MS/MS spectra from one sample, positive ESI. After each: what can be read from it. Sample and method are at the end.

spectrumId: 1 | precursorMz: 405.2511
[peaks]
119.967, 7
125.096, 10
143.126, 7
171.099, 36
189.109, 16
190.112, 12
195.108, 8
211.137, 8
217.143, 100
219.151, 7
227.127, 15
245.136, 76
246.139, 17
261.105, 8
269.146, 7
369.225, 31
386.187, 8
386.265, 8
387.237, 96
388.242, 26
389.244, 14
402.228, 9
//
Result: Tentative composition C20H37O8+. It comes off at 4.1 min.
Annotated peaks: 125.096 = C8H13O+; 171.099 = C9H15O3+; 189.109 = C9H17O4+; 217.143 = C11H21O4+; 227.127 = C12H19O4+; 245.136 = C12H21O5+; 369.225 = C20H33O6+ loss of 2 H2O; 387.237 = C20H35O7+ loss of H2O

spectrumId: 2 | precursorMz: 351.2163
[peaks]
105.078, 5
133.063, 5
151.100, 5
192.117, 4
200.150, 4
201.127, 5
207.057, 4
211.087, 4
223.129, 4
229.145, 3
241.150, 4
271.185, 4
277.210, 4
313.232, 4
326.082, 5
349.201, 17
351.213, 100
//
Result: Tentative composition C18H32NaO5+. Another ion of the same compound would help confirm this. It comes off at 3.8 min.

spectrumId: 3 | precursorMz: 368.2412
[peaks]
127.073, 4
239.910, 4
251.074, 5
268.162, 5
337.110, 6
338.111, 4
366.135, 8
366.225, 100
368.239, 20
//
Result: Tentative composition C18H35NNaO5+. Another ion of the same compound would help confirm this. It comes off at 3.8 min.

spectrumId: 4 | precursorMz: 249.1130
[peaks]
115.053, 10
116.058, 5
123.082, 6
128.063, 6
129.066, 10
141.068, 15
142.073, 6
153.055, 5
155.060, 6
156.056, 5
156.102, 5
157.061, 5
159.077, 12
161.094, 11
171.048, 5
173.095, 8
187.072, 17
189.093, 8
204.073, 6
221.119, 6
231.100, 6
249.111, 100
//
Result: Tentative composition C14H17O4+. Confidence 0.57. It comes off at 2.9 min.
Annotated peaks: 115.053 = C9H7+; 123.082 = C8H11O+; 141.068 = C11H9+; 153.055 = C8H9O3+ loss of C6H8O; 161.094 = C11H13O+ loss of C3H4O3; 173.095 = C12H13O+ loss of C2H4O3; 187.072 = C12H11O2+ loss of C2H6O2; 231.100 = C14H15O3+ loss of H2O; 249.111 = C14H17O4+ (precursor)

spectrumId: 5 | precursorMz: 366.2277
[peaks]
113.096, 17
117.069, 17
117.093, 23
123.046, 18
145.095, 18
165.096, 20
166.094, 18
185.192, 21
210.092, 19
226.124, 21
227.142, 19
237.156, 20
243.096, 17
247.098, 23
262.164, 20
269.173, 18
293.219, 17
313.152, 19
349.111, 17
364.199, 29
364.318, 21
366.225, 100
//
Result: Tentative composition C18H33NNaO5+. Another ion of the same compound would help confirm this. It comes off at 3.7 min.

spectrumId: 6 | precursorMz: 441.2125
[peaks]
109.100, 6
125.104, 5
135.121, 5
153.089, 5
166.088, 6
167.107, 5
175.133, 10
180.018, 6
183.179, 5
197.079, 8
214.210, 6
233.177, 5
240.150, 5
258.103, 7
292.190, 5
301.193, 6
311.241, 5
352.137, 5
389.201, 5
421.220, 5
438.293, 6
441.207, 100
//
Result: Tentative composition C20H34NaO9+. Another ion of the same compound would help confirm this. It comes off at 4.0 min.

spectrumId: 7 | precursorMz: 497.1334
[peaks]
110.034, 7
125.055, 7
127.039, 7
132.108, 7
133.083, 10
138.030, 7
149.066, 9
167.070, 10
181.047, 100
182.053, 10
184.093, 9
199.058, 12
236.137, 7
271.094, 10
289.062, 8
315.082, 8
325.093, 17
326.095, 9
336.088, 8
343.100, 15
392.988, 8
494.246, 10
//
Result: Tentative composition C22H25O13+. A better scan would help confirm this. Confidence 0.74. It comes off at 2.9 min.
Annotated peaks: 127.039 = C6H7O3+; 133.083 = C6H13O3+; 167.070 = C9H11O3+; 181.047 = C9H9O4+; 199.058 = C9H11O5+; 271.094 = C16H15O4+; 315.082 = C17H15O6+; 325.093 = C15H17O8+; 343.100 = C15H19O9+

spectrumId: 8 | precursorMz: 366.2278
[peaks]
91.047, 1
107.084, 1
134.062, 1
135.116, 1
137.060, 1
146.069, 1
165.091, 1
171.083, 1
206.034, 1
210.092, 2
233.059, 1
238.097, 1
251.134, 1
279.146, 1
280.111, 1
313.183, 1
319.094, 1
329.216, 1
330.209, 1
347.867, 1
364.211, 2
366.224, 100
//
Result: Tentative composition C18H33NNaO5+. Another ion of the same compound would help confirm this. It comes off at 3.8 min.

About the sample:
Sample origin: Homo sapiens
Instrument: maXis
Material: skin swab
Title: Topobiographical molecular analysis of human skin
